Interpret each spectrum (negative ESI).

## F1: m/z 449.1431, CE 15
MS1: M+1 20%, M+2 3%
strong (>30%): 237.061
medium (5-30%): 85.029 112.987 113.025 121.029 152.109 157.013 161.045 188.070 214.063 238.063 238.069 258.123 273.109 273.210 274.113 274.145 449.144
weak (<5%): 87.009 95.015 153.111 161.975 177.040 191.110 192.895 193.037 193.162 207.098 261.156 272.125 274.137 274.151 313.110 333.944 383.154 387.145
Best ion formula, uncertain: C20H26NaO10-. Another ion of the same compound would help confirm this. (p = 0.78). Eluted at 355 s.
Peaks:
m/z 449.144 C20H26NaO10- (precursor)
m/z 273.109 C14H18NaO4-
m/z 193.037 C6H9O7-
m/z 177.040 C6H9O6-
m/z 121.029 C7H5O2-
m/z 113.025 C5H5O3-
m/z 112.987 C4HO4-
m/z 85.029 C4H5O2-

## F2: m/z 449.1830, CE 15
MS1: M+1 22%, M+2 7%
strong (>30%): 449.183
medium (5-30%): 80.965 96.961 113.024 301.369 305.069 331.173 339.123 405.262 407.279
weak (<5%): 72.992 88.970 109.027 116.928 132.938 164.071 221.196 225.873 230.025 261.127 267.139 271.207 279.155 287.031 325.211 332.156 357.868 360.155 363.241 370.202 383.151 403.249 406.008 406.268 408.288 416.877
Formula: undetermined. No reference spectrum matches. Eluted at 415 s.

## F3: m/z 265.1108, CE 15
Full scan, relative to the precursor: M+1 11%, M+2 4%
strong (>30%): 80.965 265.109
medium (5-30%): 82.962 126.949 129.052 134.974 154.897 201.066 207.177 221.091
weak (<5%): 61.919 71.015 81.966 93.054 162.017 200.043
Formula candidates: C11H21O5S-, score 0.16. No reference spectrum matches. Eluted at 424 s.

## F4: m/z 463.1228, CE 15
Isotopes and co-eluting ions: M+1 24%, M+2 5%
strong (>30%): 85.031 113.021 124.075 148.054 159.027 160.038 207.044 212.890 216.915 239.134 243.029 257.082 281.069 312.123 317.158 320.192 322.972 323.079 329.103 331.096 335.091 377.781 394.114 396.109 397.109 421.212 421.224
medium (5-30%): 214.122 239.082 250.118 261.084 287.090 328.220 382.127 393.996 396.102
Mass differences fit C6H8O6 to 287.090. Formula: undetermined. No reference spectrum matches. Eluted at 267 s.

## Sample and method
Instrument: Waters SYNAPT G2-S
